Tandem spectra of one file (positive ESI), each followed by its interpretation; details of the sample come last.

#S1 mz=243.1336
(84.044 16%) <C4H6NO+>, (86.097 84%) <C5H12N+>, (129.066 19%) <C5H9N2O2+>, (161.002 15%), (197.129 100%) <C10H17N2O2+ (CH2O2 lost)>, (198.139 20%), (206.133 15%), (225.122 44%) <C11H17N2O3+ (H2O lost)>, (227.133 15%), (243.134 16%) <precursor>
Annotation: Tentatively PyroglutamylIsoleucine, CCC(C)C(NC(=O)C1CCC(=O)N1)C(=O)O or a related isomer (C11H18N2O4, [M+H]+). Estimated probability 0.51. RT = 109 s.
Possible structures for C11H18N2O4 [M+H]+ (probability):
- PyroglutamylIsoleucine, CCC(C)C(NC(=O)C1CCC(=O)N1)C(=O)O 0.22
- Pyroglutamylleucine, CC(C)CC(NC(=O)C1CCC(=O)N1)C(=O)O 0.11
- other 0.67

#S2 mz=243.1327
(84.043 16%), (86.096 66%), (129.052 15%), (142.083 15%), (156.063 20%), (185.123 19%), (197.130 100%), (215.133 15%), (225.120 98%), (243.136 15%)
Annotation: Tentative composition C11H19N2O4+. RT = 110 s

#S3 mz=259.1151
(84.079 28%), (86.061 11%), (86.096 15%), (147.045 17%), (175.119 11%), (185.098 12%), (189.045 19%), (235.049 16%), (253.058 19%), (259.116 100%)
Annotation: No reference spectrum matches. No confident formula. Low-mass fragments fit 86.096 C5H12N+, 86.061 C4H8NO+, 84.079 C5H10N+. Commonly read as 86.096 (leucine or isoleucine immonium), 84.079 (lysine or pipecolate immonium), though other structures fit. RT = 112 s

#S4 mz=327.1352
(107.049 86%) <C7H7O+>, (116.071 40%) <C5H10NO2+>, (136.075 100%) <C8H10NO+>, (213.162 33%), (221.093 18%) <C11H13N2O3+>, (299.136 23%) <C17H19N2O3+ (CO lost)>, (303.064 20%), (304.067 21%), (305.114 20%), (327.134 66%) <precursor>
Annotation: Tentative composition C18H19N2O4+. Estimated probability 0.68. RT = 112 s.
Possible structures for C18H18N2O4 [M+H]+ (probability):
- O=C1NC(Cc2ccc(O)cc2)C(=O)NC1Cc1ccc(O)cc1 0.47
- other 0.53

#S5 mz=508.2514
(86.097 20%) <C5H12N+>, (93.045 11%) <C5H5N2+>, (110.071 51%) <C5H8N3+>, (111.074 6%), (136.074 8%) <C6H8N4+•>, (227.116 9%), (327.133 5%) <C18H19N2O4+>, (391.203 6%) <C15H29N5O7+•>, (419.198 13%), (508.251 100%) <precursor>
Annotation: Ion C22H34N7O7+, likely [M+H]+ of C22H33N7O7; structure open. A better scan would help confirm this. Estimated probability 0.81. RT = 113 s

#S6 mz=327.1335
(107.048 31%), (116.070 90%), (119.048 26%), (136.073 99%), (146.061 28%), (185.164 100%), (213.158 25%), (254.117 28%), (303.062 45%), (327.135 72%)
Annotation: Tentative composition C18H19N2O4+. RT = 113 s

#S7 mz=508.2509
(86.095 7%) <C5H12N+>, (110.072 35%) <C5H8N3+>, (156.077 4%) <C6H10N3O2+>, (166.059 3%), (227.112 14%), (313.075 3%), (327.135 3%) <C18H19N2O4+>, (391.208 11%) <C18H27N6O4+>, (419.204 21%) <C19H27N6O5+ (C3H7NO2 lost)>, (508.251 100%) <precursor>
Annotation: Tentative composition C22H34N7O7+. Estimated probability 0.61. RT = 114 s

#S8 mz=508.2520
(110.070 34%), (120.081 5%) <C8H10N+>, (136.076 3%) <C8H10NO+>, (209.107 4%) <C14H13N2+>, (227.113 8%), (310.179 4%), (391.205 8%), (392.210 4%), (419.204 10%) <C19H27N6O5+ (C3H7NO2 lost)>, (508.252 100%) <precursor>
Annotation: Ion C22H34N7O7+, likely [M+H]+ of C22H33N7O7; structure open. A better scan would help confirm this. Estimated probability 0.82. RT = 115 s

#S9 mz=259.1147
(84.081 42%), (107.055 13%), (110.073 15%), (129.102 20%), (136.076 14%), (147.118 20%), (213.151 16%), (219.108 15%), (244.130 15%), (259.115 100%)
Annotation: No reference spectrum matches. No confident formula. Low-mass fragments fit 84.081 C5H10N+. Commonly read as 84.081 (lysine or pipecolate immonium), though other structures fit. RT = 115 s

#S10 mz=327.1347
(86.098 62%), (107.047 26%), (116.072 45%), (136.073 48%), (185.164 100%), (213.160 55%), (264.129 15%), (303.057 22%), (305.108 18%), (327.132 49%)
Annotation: The ion is C18H19N2O4+. A better scan would help confirm this. Some main peaks are unassigned, so the spectrum may be mixed. RT = 115 s

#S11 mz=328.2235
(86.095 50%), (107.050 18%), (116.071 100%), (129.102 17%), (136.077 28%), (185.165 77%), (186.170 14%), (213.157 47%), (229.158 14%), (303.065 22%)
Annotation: Ion C16H30N3O4+, likely [M+H]+ of C16H29N3O4; structure open. RT = 116 s

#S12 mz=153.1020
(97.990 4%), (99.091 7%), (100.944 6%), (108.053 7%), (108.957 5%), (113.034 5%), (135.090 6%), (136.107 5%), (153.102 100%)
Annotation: Tentative composition C8H13N2O+. RT = 116 s

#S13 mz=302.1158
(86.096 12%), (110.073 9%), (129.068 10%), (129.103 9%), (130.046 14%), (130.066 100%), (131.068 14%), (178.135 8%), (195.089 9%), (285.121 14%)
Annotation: Tentative composition C15H16N3O4+. A better scan would help confirm this. RT = 117 s

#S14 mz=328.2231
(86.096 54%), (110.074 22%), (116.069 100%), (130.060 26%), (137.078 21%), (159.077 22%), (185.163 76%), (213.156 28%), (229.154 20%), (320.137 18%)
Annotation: The ion is C16H30N3O4+. A better scan would help confirm this. RT = 118 s

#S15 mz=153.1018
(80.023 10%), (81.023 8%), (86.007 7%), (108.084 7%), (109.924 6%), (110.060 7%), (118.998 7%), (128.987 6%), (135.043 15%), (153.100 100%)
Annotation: Tentative composition C8H13N2O+. A better scan would help confirm this. RT = 118 s

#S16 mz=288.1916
(85.080 9%), (86.096 100%) <C5H12N+>, (118.084 20%), (129.084 9%), (129.105 26%), (130.066 53%) <C9H8N+>, (132.103 10%) <C6H14NO2+>, (157.095 13%), (175.112 14%) <C12H15O+>, (193.075 8%)
Annotation: Tentative composition C13H26N3O4+. Estimated probability 0.59. RT = 119 s.
Possible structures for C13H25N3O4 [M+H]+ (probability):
- Leu-Gly-Val, CC(C)CC(N)C(=O)NCC(=O)NC(C(=O)O)C(C)C 0.15
- Gly-Leu-Val, CC(C)CC(NC(=O)CN)C(=O)NC(C(=O)O)C(C)C 0.06
- Gly-Ile-Val, CCC(C)C(NC(=O)CN)C(=O)NC(C(=O)O)C(C)C 0.06
- Ile-Gly-Val, CCC(C)C(N)C(=O)NCC(=O)NC(C(=O)O)C(C)C 0.03
- other 0.70

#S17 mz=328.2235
(84.044 16%) <C4H6NO+>, (86.092 14%), (110.073 15%), (116.070 100%) <C5H10NO2+>, (130.052 14%) <C8H6N2+•>, (136.076 20%) <C8H10NO+>, (183.151 21%), (185.165 90%) <C10H21N2O+>, (203.096 13%), (213.159 30%) <C11H21N2O2+>
Annotation: Ion C16H30N3O4+, likely [M+H]+ of C16H29N3O4; structure open. Class: Carboxylic acids and derivatives. Estimated probability 0.81. RT = 119 s.
Possible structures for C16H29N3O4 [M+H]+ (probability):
- Ile-Val-Pro, CCC(C)C(N)C(=O)NC(C(=O)N1CCCC1C(=O)O)C(C)C 0.14
- Val-Leu-Pro, CC(C)CC(NC(=O)C(N)C(C)C)C(=O)N1CCCC1C(=O)O 0.12
- Leu-Val-Pro, CC(C)CC(N)C(=O)NC(C(=O)N1CCCC1C(=O)O)C(C)C 0.11
- Val-Ile-Pro, CCC(C)C(NC(=O)C(N)C(C)C)C(=O)N1CCCC1C(=O)O 0.11
- other 0.52

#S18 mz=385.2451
(110.071 35%) <C5H8N3+>, (169.134 14%) <C9H17N2O+>, (183.146 12%), (189.122 12%) <C8H17N2O3+>, (197.127 24%) <C10H17N2O2+>, (286.133 9%), (286.176 100%) <C13H24N3O4+ (C5H9NO lost)>, (315.152 19%), (363.179 16%), (385.243 53%) <precursor>
Annotation: Ion C18H33N4O5+, likely [M+H]+ of C18H32N4O5; structure open. Class: Polypeptides. A better scan would help confirm this. Estimated probability 0.93. RT = 122 s.
Possible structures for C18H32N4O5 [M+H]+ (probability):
- CC(C)CC(NC(=O)C1CCCN1C(=O)C(N)C(C)C)C(=O)NCC(=O)O (in silico) 0.06
- CCC(C)C(NC(=O)C1CCCN1C(=O)C(N)C(C)C)C(=O)NCC(=O)O (in silico) 0.06
- other 0.88

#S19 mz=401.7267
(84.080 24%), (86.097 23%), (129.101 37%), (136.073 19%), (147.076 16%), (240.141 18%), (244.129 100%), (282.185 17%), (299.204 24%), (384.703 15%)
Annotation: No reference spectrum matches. No confident formula. Low-mass fragments fit 86.097 C5H12N+, 84.080 C5H10N+. Commonly read as 86.097 (leucine or isoleucine immonium), 84.080 (lysine or pipecolate immonium), though other structures fit. RT = 122 s

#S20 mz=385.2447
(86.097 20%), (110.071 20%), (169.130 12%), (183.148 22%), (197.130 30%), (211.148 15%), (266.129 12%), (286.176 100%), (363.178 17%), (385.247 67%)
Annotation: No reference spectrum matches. No confident formula. Low-mass fragments fit 86.097 C5H12N+. Commonly read as 86.097 (leucine or isoleucine immonium), though other structures fit. RT = 123 s

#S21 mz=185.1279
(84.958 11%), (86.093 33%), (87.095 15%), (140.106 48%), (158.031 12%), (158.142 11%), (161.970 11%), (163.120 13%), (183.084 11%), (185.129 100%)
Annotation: Tentative composition C9H17N2O2+. RT = 124 s

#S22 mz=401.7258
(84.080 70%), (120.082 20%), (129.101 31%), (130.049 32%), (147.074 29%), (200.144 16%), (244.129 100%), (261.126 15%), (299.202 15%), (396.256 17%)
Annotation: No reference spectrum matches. No confident formula. Low-mass fragments fit 130.049 C5H8NO3+, 84.080 C5H10N+. Commonly read as 84.080 (lysine or pipecolate immonium), though other structures fit. RT = 124 s

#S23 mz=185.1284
(86.097 27%) <C5H12N+ (C4H5NO2 lost)>, (94.003 4%), (97.087 4%), (102.972 4%), (112.113 5%) <C7H14N+ (C2H3NO2 lost)>, (114.091 7%) <C6H12NO+ (C3H5NO lost)>, (124.074 4%), (140.106 18%) <C8H14NO+ (CH3NO lost)>, (157.127 6%), (185.128 100%) <precursor>
Annotation: Ion C9H17N2O2+, likely [M+H]+ of C9H16N2O2; structure open. Estimated probability 0.84. RT = 125 s

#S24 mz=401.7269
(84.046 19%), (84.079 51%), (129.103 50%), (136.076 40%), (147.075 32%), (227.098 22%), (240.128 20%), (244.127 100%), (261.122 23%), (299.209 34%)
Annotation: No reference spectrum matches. No confident formula. Low-mass fragments fit 129.103 C6H13N2O+, 84.079 C5H10N+. Commonly read as 84.079 (lysine or pipecolate immonium), though other structures fit. RT = 125 s

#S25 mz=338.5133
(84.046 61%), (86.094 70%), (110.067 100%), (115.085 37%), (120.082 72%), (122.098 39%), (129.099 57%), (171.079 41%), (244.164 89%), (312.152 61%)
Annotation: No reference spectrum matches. No confident formula. Low-mass fragments fit 120.082 C8H10N+, 115.085 C5H11N2O+. Commonly read as 120.082 (phenylalanine immonium), though other structures fit. RT = 126 s

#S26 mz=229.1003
(125.071 11%) <C6H9N2O+>, (181.097 100%) <C9H13N2O2+ (CH4S lost)>, (182.098 10%), (229.100 10%) <precursor>
Annotation: Tentatively cyclo(methionylpropyl), CSCCC1NC(=O)C2CCCN2C1=O or a related isomer (C10H16N2O2S, [M+H]+). Estimated probability 0.60. RT = 126 s.
Possible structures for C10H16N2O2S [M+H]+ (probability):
- cyclo(methionylpropyl), CSCCC1NC(=O)C2CCCN2C1=O 0.60
- other 0.40

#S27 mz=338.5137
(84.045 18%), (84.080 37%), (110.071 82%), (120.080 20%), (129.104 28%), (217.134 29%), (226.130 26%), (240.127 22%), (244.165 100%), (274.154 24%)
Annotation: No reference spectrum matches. No confident formula. Low-mass fragments fit 84.080 C5H10N+, 84.045 C4H6NO+. Commonly read as 84.080 (lysine or pipecolate immonium), 84.045 (glutamate or glutamine fragment), though other structures fit. RT = 127 s

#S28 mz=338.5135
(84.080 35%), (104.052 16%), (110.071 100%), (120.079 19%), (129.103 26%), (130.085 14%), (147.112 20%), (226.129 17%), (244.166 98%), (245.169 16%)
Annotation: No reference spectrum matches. No confident formula. Low-mass fragments fit 129.103 C6H13N2O+, 84.080 C5H10N+. Commonly read as 84.080 (lysine or pipecolate immonium), though other structures fit. RT = 129 s

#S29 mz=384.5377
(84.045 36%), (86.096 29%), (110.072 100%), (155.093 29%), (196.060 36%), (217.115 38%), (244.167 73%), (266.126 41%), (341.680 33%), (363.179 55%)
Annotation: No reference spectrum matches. No confident formula. Low-mass fragments fit 86.096 C5H12N+, 84.045 C4H6NO+. Commonly read as 86.096 (leucine or isoleucine immonium), 84.045 (glutamate or glutamine fragment), though other structures fit. RT = 129 s

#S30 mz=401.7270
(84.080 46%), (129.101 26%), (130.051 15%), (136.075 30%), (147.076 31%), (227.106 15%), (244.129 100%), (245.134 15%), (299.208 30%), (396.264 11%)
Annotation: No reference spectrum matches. No confident formula. Low-mass fragments fit 84.080 C5H10N+. Commonly read as 84.080 (lysine or pipecolate immonium), though other structures fit. RT = 130 s

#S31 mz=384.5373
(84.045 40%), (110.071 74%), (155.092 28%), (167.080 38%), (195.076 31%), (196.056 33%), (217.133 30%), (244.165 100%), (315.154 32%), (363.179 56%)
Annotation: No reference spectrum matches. No confident formula. Low-mass fragments fit 84.045 C4H6NO+. Commonly read as 84.045 (glutamate or glutamine fragment), though other structures fit. RT = 130 s

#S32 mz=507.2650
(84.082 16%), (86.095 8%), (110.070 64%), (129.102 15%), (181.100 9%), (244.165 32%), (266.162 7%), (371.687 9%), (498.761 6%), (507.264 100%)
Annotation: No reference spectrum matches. No confident formula. Low-mass fragments fit 86.095 C5H12N+, 84.082 C5H10N+. Commonly read as 84.082 (lysine or pipecolate immonium), though other structures fit. RT = 130 s

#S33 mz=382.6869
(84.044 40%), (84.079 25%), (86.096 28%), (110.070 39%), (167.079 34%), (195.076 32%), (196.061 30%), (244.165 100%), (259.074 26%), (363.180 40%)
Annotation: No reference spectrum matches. No confident formula. Low-mass fragments fit 86.096 C5H12N+, 84.044 C4H6NO+. Commonly read as 86.096 (leucine or isoleucine immonium), 84.044 (glutamate or glutamine fragment), though other structures fit. RT = 130 s

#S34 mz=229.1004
(125.070 19%) <C6H9N2O+>, (130.063 4%), (143.072 6%), (158.096 29%), (168.080 4%), (181.097 100%) <C9H13N2O2+ (CH4S lost)>, (182.100 6%), (184.042 19%) <C8H10NO2S+ (C2H7N lost)>, (214.086 11%), (229.101 7%) <precursor>
Annotation: Tentatively cyclo(methionylpropyl), CSCCC1NC(=O)C2CCCN2C1=O or a related isomer (C10H16N2O2S, [M+H]+). Class: Carboxylic acids and derivatives. Estimated probability 0.62. RT = 131 s.
Possible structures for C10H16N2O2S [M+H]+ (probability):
- cyclo(methionylpropyl), CSCCC1NC(=O)C2CCCN2C1=O 0.62
- other 0.38

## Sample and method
Source given for the study: Homo sapiens
Acquired on: maXis
Study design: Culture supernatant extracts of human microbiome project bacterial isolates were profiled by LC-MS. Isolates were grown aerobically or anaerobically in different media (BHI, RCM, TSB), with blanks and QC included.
Sample metadata: method: C18 reverse phase, positive ESI, maXis Impact HD; extract: SPE, 100% methanol elution; material: culture supernatant; strain: Propionibacterium acnes HL025PA1; medium: reinforced clostridial medium; setting: anaerobic
Project: HMP cultures full set
